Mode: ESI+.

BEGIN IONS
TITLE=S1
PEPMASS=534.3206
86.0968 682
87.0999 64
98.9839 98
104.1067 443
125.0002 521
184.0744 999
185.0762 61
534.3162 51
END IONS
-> Likely the lipid PC 18:2 (C26H48NO8P, [M+H]+). Confidence 0.70. Eluted at 3.1 min.
Annotated peaks: m/z 534.3162 C26H49NO8P+ (precursor); m/z 184.0744 C5H15NO4P+; m/z 125.0002 C2H6O4P+; m/z 104.1067 C5H14NO+; m/z 98.9839 H4O4P+; m/z 86.0968 C5H12N+

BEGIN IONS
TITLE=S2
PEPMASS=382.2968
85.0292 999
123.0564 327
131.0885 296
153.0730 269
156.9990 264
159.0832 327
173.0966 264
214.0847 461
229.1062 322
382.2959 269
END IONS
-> Best ion formula, uncertain: C22H40NO4+. Some main peaks are unassigned, so the spectrum may be mixed. Eluted at 3.2 min.

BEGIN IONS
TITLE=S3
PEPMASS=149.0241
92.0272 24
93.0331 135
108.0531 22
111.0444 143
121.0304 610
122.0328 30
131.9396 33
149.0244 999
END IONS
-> Ion formula C8H5O3+; adduct and structure open. This scan alone may not settle the call. Eluted at 3.2 min.

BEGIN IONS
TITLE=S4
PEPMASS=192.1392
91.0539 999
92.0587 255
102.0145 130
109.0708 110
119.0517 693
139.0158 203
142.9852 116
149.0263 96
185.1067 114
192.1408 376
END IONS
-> Ion formula C12H18NO+; adduct and structure open. Some main peaks are unassigned, so the spectrum may be mixed. Eluted at 3.2 min.

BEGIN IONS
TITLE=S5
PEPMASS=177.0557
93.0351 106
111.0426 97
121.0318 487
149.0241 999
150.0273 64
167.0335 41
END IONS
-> Ion formula C10H9O3+; adduct and structure open. This scan alone may not settle the call. Confidence 0.98. Eluted at 3.2 min.
Annotated peaks: m/z 149.0241 C8H5O3+ loss of C2H4; m/z 93.0351 C6H5O+ loss of C4H4O2
Candidates for C10H10O4 [M+H-H2O]+, with the chance of each: Monoethyl phthalate, CCOC(=O)c1ccccc1C(=O)O, p=0.32; other, p=0.68

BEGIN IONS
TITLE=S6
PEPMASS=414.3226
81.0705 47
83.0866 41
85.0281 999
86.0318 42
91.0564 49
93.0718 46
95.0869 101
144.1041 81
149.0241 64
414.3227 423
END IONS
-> Best ion formula, uncertain: C23H44NO5+. Confidence 0.87. Eluted at 3.2 min.
Annotated peaks: m/z 414.3227 C23H44NO5+ (precursor); m/z 149.0241 C8H5O3+; m/z 95.0869 C7H11+; m/z 85.0281 C4H5O2+; m/z 83.0866 C6H11+; m/z 81.0705 C6H9+

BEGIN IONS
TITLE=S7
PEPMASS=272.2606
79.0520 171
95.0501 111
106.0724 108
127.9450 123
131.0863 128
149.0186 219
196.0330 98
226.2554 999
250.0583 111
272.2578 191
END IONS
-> Best ion formula, uncertain: C16H34NO2+. Confidence 0.57. Eluted at 3.2 min.
Annotated peaks: m/z 272.2578 C16H34NO2+ (precursor); m/z 226.2554 C15H32N+ loss of CH2O2; m/z 95.0501 C6H7O+
Candidates for C16H33NO2 [M+H]+, with the chance of each: 2-(hexylamino)decanoic acid, CCCCCCCCC(NCCCCCC)C(=O)O, p=0.10; other, p=0.90

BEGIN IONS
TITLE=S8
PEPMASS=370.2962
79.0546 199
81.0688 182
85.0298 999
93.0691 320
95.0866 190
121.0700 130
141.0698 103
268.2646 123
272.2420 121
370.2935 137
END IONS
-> Best ion formula, uncertain: C21H40NO4+. Confidence 0.88. Eluted at 3.2 min.
Annotated peaks: m/z 370.2935 C21H40NO4+ (precursor); m/z 268.2646 C17H34NO+; m/z 141.0698 C11H9+; m/z 95.0866 C7H11+; m/z 93.0691 C7H9+; m/z 85.0298 C4H5O2+; m/z 81.0688 C6H9+; m/z 79.0546 C6H7+

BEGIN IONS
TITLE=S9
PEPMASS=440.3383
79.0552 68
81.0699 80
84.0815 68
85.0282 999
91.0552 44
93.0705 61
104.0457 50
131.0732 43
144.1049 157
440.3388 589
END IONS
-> Ion formula C25H46NO5+; adduct and structure open. This scan alone may not settle the call. Confidence 0.95. Eluted at 3.3 min.
Annotated peaks: m/z 440.3388 C25H46NO5+ (precursor); m/z 93.0705 C7H9+; m/z 91.0552 C7H7+; m/z 85.0282 C4H5O2+; m/z 84.0815 C5H10N+; m/z 81.0699 C6H9+; m/z 79.0552 C6H7+

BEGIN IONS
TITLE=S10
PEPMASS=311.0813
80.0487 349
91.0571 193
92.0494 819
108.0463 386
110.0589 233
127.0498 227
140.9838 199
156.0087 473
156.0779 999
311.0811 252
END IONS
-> Likely Sulfadimethoxine, COc1cc(NS(=O)(=O)c2ccc(N)cc2)nc(OC)n1 (C12H14N4O4S, [M+H]+). Confidence 0.78. Eluted at 3.3 min.
Annotated peaks: m/z 311.0811 C12H15N4O4S+ (precursor); m/z 156.0779 C6H10N3O2+; m/z 127.0498 C5H7N2O2+; m/z 92.0494 C6H6N+; m/z 91.0571 C4H11S+; m/z 80.0487 C5H6N+
Candidates for C12H14N4O4S [M+H]+, with the chance of each: Sulfadimethoxine, COc1cc(NS(=O)(=O)c2ccc(N)cc2)nc(OC)n1, p=0.78; sulphamoprine, COc1cc(OC)nc(NS(=O)(=O)c2ccc(N)cc2)n1, p=0.08; Sulfadoxine, COc1ncnc(NS(=O)(=O)c2ccc(N)cc2)c1OC, p=0.06; other, p=0.08

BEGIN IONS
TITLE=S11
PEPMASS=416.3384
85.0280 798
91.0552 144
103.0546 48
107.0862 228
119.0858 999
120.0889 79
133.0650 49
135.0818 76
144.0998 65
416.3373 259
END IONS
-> Best ion formula, uncertain: C23H46NO5+. This scan alone may not settle the call. Confidence 0.74. Eluted at 3.3 min.
Annotated peaks: m/z 416.3373 C23H46NO5+ (precursor); m/z 135.0818 C9H11O+; m/z 133.0650 C9H9O+; m/z 119.0858 C9H11+; m/z 107.0862 C8H11+; m/z 103.0546 C8H7+; m/z 91.0552 C7H7+; m/z 85.0280 C4H5O2+

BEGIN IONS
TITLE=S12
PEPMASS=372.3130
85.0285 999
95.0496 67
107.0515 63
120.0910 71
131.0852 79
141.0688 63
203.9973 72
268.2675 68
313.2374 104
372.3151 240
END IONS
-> Best ion formula, uncertain: C21H42NO4+. Confidence 0.80. Eluted at 3.3 min.
Annotated peaks: m/z 372.3151 C21H42NO4+ (precursor); m/z 313.2374 C18H33O4+ loss of C3H9N; m/z 141.0688 C11H9+; m/z 131.0852 C10H11+; m/z 95.0496 C6H7O+; m/z 85.0285 C4H5O2+

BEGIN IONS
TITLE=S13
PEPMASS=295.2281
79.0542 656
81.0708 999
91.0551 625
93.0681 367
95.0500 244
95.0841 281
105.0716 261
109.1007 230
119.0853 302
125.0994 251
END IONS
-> Ion formula C18H31O3+; adduct and structure open. Eluted at 3.3 min.

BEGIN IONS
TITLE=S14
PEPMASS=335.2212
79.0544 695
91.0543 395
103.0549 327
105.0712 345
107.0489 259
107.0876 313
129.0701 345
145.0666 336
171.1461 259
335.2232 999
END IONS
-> Best ion formula, uncertain: C20H31O4+. Some main peaks are unassigned, so the spectrum may be mixed. Eluted at 3.4 min.

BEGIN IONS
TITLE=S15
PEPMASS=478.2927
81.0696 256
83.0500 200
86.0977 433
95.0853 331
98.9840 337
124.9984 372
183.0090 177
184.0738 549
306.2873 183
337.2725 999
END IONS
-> Ion formula C23H45NO7P+; adduct and structure open. This scan alone may not settle the call. Confidence 0.98. Eluted at 3.5 min.
Annotated peaks: m/z 337.2725 C21H37O3+; m/z 184.0738 C5H15NO4P+; m/z 98.9840 H4O4P+; m/z 95.0853 C7H11+; m/z 86.0977 C5H12N+; m/z 83.0500 C5H7O+; m/z 81.0696 C6H9+

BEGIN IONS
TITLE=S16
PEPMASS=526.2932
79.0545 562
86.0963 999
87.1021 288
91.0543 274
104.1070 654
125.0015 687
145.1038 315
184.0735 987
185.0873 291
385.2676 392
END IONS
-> Ion formula C27H45NO7P+; adduct and structure open. Likely class: Glycerophospholipids. This scan alone may not settle the call. Confidence 0.92. Eluted at 3.5 min.
Annotated peaks: m/z 184.0735 C5H15NO4P+; m/z 125.0015 C2H6O4P+; m/z 104.1070 C5H14NO+; m/z 91.0543 C7H7+; m/z 86.0963 C5H12N+; m/z 79.0545 C6H7+

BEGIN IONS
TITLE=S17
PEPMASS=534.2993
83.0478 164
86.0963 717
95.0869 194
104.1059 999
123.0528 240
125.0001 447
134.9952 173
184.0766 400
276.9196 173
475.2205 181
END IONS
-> Fragments with one fitting formula: 104.1059 C5H14NO+, 95.0869 C7H11+, 86.0963 C5H12N+. Eluted at 3.6 min.

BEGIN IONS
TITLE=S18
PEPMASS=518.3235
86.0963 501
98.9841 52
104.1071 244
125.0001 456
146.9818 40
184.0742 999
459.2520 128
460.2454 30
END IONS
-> Best ion formula, uncertain: C24H50NNaO7P+. This scan alone may not settle the call. Confidence 0.70. Eluted at 3.6 min.
Annotated peaks: m/z 459.2520 C21H41NaO7P+ loss of C3H9N; m/z 104.1071 C5H14NO+; m/z 86.0963 C5H12N+

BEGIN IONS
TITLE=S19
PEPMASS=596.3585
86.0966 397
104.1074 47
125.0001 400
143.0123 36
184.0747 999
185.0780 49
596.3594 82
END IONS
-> Likely the lipid PC 20:1;O2 (C28H54NO10P, [M+H]+). Confidence 0.78. Eluted at 3.6 min.
Annotated peaks: m/z 596.3594 C28H55NO10P+ (precursor); m/z 125.0001 C2H6O4P+; m/z 104.1074 C5H14NO+; m/z 86.0966 C5H12N+

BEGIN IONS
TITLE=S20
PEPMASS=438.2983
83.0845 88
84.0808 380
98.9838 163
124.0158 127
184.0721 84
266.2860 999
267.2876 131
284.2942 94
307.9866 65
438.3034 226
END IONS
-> A weak lead: LPE O-16:1, C21H44NO6P, [M+H]+. Confidence 0.58. Eluted at 3.6 min.
Annotated peaks: m/z 438.3034 C21H45NO6P+ (precursor); m/z 284.2942 C18H38NO+; m/z 266.2860 C18H36N+; m/z 184.0721 C5H15NO4P+; m/z 124.0158 C2H7NO3P+; m/z 98.9838 H4O4P+; m/z 84.0808 C5H10N+; m/z 83.0845 C6H11+

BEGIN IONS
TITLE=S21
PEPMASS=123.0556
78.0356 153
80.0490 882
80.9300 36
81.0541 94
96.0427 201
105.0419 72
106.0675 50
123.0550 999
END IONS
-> Likely Nicotinamide, NC(=O)c1cccnc1 (C6H6N2O, [M+H]+). Likely class: Pyridines and derivatives. This scan alone may not settle the call. Confidence 0.84. Eluted at 3.6 min.
Annotated peaks: m/z 123.0550 C6H7N2O+ (precursor); m/z 80.0490 C5H6N+ loss of HNCO
Candidates for C6H6N2O [M+H]+, with the chance of each: Nicotinamide, NC(=O)c1cccnc1, p=0.84; other, p=0.16

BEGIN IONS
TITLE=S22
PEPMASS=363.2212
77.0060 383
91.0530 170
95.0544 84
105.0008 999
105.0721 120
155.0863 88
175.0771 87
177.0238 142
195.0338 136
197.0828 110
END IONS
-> Ion C18H35O5S+, likely [M+H]+ of C18H34O5S; structure open. Likely class: Carboxylic acids and derivatives. This scan alone may not settle the call. Confidence 0.79. Eluted at 3.7 min.
Annotated peaks: m/z 197.0828 C10H13O4+; m/z 195.0338 C6H11O5S+; m/z 175.0771 C11H11O2+; m/z 155.0863 C12H11+; m/z 105.0721 C5H13S+; m/z 105.0008 C3H5O2S+; m/z 91.0530 C7H7+; m/z 77.0060 C2H5OS+

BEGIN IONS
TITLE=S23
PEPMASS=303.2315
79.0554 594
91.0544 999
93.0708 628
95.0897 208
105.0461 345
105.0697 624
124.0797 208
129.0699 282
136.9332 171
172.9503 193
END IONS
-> Best ion formula, uncertain: C20H31O2+. Some main peaks are unassigned, so the spectrum may be mixed. Eluted at 3.7 min.

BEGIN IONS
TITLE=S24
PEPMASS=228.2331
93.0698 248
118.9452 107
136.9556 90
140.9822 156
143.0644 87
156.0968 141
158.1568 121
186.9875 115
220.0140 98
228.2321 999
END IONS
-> Best ion formula, uncertain: C14H30NO+. This scan alone may not settle the call. Eluted at 3.8 min.

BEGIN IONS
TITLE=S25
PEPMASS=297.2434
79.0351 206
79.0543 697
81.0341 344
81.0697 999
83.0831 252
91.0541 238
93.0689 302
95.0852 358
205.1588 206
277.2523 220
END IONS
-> Fragments with one fitting formula: 79.0543 C6H7+. Eluted at 3.8 min.

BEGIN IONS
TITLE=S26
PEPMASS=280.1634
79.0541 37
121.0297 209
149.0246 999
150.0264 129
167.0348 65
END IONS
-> Tentatively Butyl isobutyl phthalate, CCCCOC(=O)c1ccccc1C(=O)OCC(C)C or a related isomer (C16H22O4, [M+H]+). Likely class: Benzene and substituted derivatives. What was isolated is the M+1 isotope of that ion. Confidence 0.50. Eluted at 3.8 min.

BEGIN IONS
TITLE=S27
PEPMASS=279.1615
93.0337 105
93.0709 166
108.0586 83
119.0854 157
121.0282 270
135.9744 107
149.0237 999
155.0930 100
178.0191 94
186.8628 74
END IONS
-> Tentatively Dibutyl phthalate, CCCCOC(=O)c1ccccc1C(=O)OCCCC or a related isomer (C16H22O4, [M+H]+). Confidence 0.55. Eluted at 3.9 min.
Annotated peaks: m/z 149.0237 C8H5O3+; m/z 121.0282 C7H5O2+; m/z 119.0854 C9H11+; m/z 93.0709 C7H9+; m/z 93.0337 C6H5O+
Candidates for C16H22O4 [M+H]+, with the chance of each: Octyl hydrogen phthalate, CCCCCCCCOC(=O)c1ccccc1C(=O)O, p=0.07; Dibutyl phthalate, CCCCOC(=O)c1ccccc1C(=O)OCCCC, p=0.05; Diisobutyl phthalate, CC(C)COC(=O)c1ccccc1C(=O)OCC(C)C, p=0.04; Butyl isobutyl phthalate, CCCCOC(=O)c1ccccc1C(=O)OCC(C)C, p=0.03; other, p=0.81

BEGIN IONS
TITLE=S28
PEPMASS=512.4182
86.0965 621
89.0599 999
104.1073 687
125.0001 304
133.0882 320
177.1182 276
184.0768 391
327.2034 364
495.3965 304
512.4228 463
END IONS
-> Fragments with one fitting formula: 104.1073 C5H14NO+, 89.0599 C4H9O2+, 86.0965 C5H12N+. Eluted at 3.9 min.

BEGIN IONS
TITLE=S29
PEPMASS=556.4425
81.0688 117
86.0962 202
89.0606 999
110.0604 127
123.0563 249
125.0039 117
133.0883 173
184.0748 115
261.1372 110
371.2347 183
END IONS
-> Best ion formula, uncertain: C28H62NO9+. Confidence 0.56. Eluted at 3.9 min.
Annotated peaks: m/z 89.0606 C4H9O2+; m/z 81.0688 C6H9+

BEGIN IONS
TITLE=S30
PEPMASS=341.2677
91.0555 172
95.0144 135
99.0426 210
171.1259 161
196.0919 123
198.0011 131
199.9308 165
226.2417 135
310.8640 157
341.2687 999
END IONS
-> Best ion formula, uncertain: C20H37O4+. Another ion of the same compound would help confirm this. Some main peaks are unassigned, so the spectrum may be mixed. Eluted at 3.9 min.

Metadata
Source: Mus musculus
Instrument: maXis
Preparation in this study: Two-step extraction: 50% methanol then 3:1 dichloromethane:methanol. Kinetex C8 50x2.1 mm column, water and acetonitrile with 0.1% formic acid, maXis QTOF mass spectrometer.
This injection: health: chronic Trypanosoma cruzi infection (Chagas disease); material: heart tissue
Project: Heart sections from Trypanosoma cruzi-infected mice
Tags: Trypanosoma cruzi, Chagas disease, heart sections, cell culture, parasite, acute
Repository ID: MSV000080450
